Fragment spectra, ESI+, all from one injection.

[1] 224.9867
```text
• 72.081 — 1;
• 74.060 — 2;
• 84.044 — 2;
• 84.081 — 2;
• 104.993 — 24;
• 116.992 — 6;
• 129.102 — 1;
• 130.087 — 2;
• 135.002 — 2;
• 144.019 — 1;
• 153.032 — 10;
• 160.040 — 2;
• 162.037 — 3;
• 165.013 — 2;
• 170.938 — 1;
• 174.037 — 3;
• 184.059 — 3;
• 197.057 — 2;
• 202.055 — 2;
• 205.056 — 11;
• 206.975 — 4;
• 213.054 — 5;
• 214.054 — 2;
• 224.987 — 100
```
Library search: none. No confident formula. Precursor loses H2O to 206.975. Retention 36 s.

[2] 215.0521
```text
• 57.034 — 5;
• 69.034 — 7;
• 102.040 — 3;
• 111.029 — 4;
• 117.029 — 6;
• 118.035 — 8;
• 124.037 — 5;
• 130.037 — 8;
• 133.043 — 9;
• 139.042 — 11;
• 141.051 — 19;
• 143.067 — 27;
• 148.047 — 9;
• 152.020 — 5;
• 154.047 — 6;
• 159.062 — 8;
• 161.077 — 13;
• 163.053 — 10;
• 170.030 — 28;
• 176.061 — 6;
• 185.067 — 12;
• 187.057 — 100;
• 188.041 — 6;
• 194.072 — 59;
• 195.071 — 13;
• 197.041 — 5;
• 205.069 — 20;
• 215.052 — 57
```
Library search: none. No confident formula. Precursor loses CO to 187.057, CH3NO to 170.030, C2H2O3 to 141.051. Fragments with one fitting formula: 69.034 C4H5O+. Retention 37 s.

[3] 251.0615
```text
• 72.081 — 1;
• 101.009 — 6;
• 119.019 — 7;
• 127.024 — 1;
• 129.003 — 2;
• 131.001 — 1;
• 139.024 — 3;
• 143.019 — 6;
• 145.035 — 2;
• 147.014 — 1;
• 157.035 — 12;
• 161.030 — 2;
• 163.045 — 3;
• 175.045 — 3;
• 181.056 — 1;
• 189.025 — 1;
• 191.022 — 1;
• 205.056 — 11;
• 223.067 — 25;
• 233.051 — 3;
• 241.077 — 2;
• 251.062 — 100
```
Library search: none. No confident formula. Precursor loses H2O to 233.051, CO to 223.067, CH2O2 to 205.056, C5H8O4 to 119.019. Retention 37 s.

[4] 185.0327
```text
• 61.029 — 4;
• 69.034 — 16 C4H5O+;
• 70.066 — 4 C4H8N+;
• 72.081 — 4;
• 73.029 — 3;
• 83.050 — 4 C5H7O+;
• 84.081 — 6;
• 84.960 — 69;
• 86.097 — 11;
• 91.886 — 3;
• 102.971 — 8;
• 110.072 — 4;
• 111.045 — 3;
• 120.020 — 3;
• 124.037 — 6;
• 125.986 — 14;
• 143.997 — 11;
• 144.022 — 4;
• 167.022 — 100 C5H8KN2O2+ (loss of H2O);
• 168.006 — 19 C5H7KNO3+ (loss of NH3);
• 185.032 — 73 C5H10KN2O3+ precursor
```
[M+K]+ of C5H10N2O3, probably Glutamine, NC(=O)CCC(N)C(=O)O. This ion alone may not settle the call. Retention 38 s.

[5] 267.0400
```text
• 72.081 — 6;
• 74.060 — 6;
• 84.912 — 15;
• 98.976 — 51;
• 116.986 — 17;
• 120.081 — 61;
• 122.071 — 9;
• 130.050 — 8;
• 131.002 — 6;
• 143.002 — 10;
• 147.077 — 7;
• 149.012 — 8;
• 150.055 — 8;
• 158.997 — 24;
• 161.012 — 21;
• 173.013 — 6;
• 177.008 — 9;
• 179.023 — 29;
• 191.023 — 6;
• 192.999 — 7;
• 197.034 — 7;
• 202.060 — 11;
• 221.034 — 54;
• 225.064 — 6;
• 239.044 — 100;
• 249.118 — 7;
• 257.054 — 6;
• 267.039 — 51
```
Reads as metal adduct ion. Retention 39 s.

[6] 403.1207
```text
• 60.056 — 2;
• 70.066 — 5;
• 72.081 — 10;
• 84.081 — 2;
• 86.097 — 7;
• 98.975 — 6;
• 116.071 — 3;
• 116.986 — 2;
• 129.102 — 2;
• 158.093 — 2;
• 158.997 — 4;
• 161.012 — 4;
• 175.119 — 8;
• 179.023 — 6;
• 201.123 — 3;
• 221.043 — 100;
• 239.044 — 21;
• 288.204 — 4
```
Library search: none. No confident formula. Fragments with one fitting formula: 86.097 C5H12N+, 72.081 C4H10N+, 70.066 C4H8N+. Retention 40 s.

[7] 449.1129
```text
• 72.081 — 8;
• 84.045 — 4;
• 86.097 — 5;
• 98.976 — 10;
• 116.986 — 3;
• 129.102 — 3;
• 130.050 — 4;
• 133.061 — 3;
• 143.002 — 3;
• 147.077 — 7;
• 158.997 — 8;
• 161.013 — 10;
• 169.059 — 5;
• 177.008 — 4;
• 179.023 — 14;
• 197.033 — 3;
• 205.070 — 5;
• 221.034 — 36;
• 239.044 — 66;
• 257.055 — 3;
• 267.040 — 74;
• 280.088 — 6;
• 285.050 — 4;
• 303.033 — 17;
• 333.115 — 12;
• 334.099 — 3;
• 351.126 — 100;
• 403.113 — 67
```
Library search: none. No confident formula. Fragments with one fitting formula: 147.077 C5H11N2O3+, 86.097 C5H12N+, 72.081 C4H10N+. Retention 40 s.

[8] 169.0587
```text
• 109.065 — 2;
• 121.042 — 2;
• 124.037 — 6 C4H7NNaO2+ (loss of CH3NO);
• 128.019 — 7;
• 134.060 — 2;
• 151.048 — 100 C5H8N2NaO2+ (loss of H2O);
• 152.032 — 43 C5H7NNaO3+ (loss of NH3);
• 152.071 — 15;
• 169.059 — 14 C5H10N2NaO3+ precursor
```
[M+Na]+ of C5H10N2O3, probably Glutamine, NC(=O)CCC(N)C(=O)O. Retention 41 s.
Candidates for C5H10N2O3 [M+Na]+, with the chance of each: 0.88 Glutamine, NC(=O)CCC(N)C(=O)O; 0.12 other

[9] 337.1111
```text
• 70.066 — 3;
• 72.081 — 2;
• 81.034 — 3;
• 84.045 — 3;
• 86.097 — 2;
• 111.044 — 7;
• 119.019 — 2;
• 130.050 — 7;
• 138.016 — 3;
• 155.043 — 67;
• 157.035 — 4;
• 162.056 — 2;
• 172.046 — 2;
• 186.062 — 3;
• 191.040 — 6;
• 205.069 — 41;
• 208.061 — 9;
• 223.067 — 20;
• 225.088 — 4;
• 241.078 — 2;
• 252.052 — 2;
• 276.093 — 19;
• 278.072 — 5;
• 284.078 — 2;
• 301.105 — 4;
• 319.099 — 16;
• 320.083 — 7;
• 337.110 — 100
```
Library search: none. No confident formula. Precursor loses C5H8O4 to 205.069. Fragments with one fitting formula: 130.050 C5H8NO3+, 111.044 C6H7O2+, 81.034 C5H5O+. Retention 41 s.

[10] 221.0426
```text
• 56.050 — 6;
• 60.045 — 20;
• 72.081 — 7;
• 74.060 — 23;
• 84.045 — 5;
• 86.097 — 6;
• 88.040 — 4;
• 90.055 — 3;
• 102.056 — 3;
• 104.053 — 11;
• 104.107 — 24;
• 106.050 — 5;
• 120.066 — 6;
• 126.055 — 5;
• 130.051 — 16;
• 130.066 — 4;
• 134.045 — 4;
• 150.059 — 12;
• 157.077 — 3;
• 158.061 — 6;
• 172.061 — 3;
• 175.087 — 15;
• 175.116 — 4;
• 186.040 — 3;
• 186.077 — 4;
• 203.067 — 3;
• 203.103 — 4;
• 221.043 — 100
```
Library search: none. No confident formula. Fragments with one fitting formula: 130.051 C5H8NO3+, 106.050 C3H8NO3+, 102.056 C4H8NO2+, 90.055 C3H8NO2+, 88.040 C3H6NO2+, 84.045 C4H6NO+, 74.060 C3H8NO+, 72.081 C4H10N+, 60.045 C2H6NO+, 56.050 C3H6N+. Retention 43 s.

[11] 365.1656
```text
• 55.055 — 2;
• 57.034 — 9 C3H5O+;
• 61.029 — 8 C2H5O2+;
• 69.034 — 100 C4H5O+;
• 71.050 — 4 C4H7O+;
• 81.034 — 5 C5H5O+;
• 83.049 — 18 C5H7O+;
• 85.029 — 17 C4H5O2+;
• 87.044 — 14 C4H7O2+;
• 91.039 — 2;
• 99.044 — 23 C5H7O2+;
• 103.039 — 5 C4H7O3+;
• 111.044 — 25 C6H7O2+;
• 117.055 — 3;
• 129.055 — 45 C6H9O3+;
• 130.050 — 3;
• 136.076 — 7;
• 137.080 — 6;
• 147.066 — 62 C6H11O4+;
• 165.055 — 8 C9H9O3+;
• 165.076 — 43 C6H13O5+;
• 166.058 — 10;
• 182.082 — 8;
• 183.087 — 70 C6H15O6+;
• 203.052 — 4
```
Ion formula probably C12H29O12+. This ion alone may not settle the call. Retention 44 s.

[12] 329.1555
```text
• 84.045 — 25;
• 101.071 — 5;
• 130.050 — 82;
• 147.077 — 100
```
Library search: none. No confident formula. Fragments with one fitting formula: 147.077 C5H11N2O3+, 84.045 C4H6NO+. Retention 44 s.

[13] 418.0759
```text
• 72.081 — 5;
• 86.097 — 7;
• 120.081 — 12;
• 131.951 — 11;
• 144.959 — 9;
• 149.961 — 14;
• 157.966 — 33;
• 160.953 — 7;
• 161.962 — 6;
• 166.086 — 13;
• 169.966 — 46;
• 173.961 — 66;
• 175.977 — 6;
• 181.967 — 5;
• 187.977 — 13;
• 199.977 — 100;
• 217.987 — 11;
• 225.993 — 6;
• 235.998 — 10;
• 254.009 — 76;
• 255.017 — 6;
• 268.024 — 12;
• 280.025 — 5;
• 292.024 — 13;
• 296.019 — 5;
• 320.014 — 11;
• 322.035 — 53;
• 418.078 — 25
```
Reads as inorganic or metal-containing ion. Retention 45 s.

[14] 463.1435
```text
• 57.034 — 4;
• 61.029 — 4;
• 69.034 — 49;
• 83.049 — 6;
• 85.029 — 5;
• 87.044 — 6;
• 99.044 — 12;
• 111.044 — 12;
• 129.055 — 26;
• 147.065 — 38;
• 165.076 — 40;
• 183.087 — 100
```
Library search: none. Ranked ion formulas (unconfirmed): C17H28NaO13+, score 0.59; C23H27O8S+, score 0.29. The first would be C17H28O13 as [M+Na]+. Assuming C17H28NaO13+: main product ions: 183.087 C6H15O6+, 165.076 C6H13O5+, 147.065 C6H11O4+, 129.055 C6H9O3+, 111.044 C6H7O2+, 99.044 C5H7O2+, 87.044 C4H7O2+, 85.029 C4H5O2+, 83.049 C5H7O+, 69.034 C4H5O+. Retention 45 s.

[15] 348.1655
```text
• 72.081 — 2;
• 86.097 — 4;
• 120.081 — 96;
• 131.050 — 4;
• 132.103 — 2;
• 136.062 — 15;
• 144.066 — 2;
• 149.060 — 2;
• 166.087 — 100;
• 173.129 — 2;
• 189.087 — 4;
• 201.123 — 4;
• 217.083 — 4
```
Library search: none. Ranked ion formulas (unconfirmed): C15H26NO8+, score 0.69. The first would be C15H22O8 as [M+NH4]+. Fragments with one fitting formula: 166.087 C9H12NO2+, 120.081 C8H10N+. Retention 46 s.

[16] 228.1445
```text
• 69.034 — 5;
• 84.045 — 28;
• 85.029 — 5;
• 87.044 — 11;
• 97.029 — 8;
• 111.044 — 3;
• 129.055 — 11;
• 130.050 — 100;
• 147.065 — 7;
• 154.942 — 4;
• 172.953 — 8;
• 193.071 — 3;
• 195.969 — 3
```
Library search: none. No confident formula. Retention 47 s.

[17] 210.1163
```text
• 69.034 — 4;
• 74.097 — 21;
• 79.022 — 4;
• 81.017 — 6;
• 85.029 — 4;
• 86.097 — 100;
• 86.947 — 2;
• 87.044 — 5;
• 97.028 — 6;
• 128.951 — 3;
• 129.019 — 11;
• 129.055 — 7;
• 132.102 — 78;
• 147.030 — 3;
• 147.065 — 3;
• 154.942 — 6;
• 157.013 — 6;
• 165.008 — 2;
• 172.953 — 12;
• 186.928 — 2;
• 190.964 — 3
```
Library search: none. Ranked ion formulas (unconfirmed): C8H20NO3S+, score 0.63. Assuming C8H20NO3S+: main product ions: 132.102 C6H14NO2+, 97.028 C5H5O2+, 87.044 C4H7O2+, 86.097 C5H12N+, 79.022 C2H7OS+, 74.097 C4H12N+. Retention 47 s.

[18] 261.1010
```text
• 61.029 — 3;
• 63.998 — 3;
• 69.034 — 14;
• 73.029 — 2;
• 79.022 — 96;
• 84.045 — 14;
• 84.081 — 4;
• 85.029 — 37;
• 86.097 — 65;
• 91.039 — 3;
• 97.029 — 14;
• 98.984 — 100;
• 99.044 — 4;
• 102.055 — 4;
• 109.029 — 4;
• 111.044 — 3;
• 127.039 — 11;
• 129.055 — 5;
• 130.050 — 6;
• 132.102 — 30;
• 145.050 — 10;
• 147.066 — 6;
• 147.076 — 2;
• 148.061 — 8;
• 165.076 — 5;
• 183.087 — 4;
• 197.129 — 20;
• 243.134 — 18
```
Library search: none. No confident formula. Fragments with one fitting formula: 132.102 C6H14NO2+, 130.050 C5H8NO3+, 127.039 C6H7O3+, 97.029 C5H5O2+, 86.097 C5H12N+, 85.029 C4H5O2+, 84.045 C4H6NO+, 69.034 C4H5O+. Retention 49 s.

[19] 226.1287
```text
• 61.029 — 8 C2H5O2+;
• 69.034 — 10 C4H5O+;
• 73.029 — 3;
• 81.034 — 2;
• 85.029 — 100 C4H5O2+;
• 91.039 — 8 C3H7O3+;
• 97.029 — 25 C5H5O2+;
• 99.044 — 5 C5H7O2+;
• 109.029 — 8 C6H5O2+;
• 127.039 — 34 C6H7O3+ (loss of C2H13NO3);
• 141.018 — 2;
• 145.050 — 61 C6H9O4+ (loss of C2H11NO2);
• 157.035 — 5;
• 163.060 — 14 C6H11O5+ (loss of C2H9NO);
• 180.066 — 6;
• 181.097 — 3;
• 184.969 — 4;
• 193.930 — 4;
• 202.980 — 2;
• 209.030 — 3
```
[M+NH4]+ of C8H16O6; a weak lead is Eleutheroside C, CCOC1OC(CO)C(O)C(O)C1O or something close to it. Retention 49 s.
Candidates for C8H16O6 [M+NH4]+, with the chance of each: 0.63 Eleutheroside C, CCOC1OC(CO)C(O)C(O)C1O; 0.05 5-ethoxy-2-(hydroxymethyl)oxane-3,4,5-triol, CCOC1(O)COC(CO)C(O)C1O; 0.32 other

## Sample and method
Acquired on: Q Exactive
Run details: extract: methanol-water 1:1; method: reverse phase C18, positive ESI, Q Exactive; material: Lettuce
Study: Burger ingredients common human diet
Tags: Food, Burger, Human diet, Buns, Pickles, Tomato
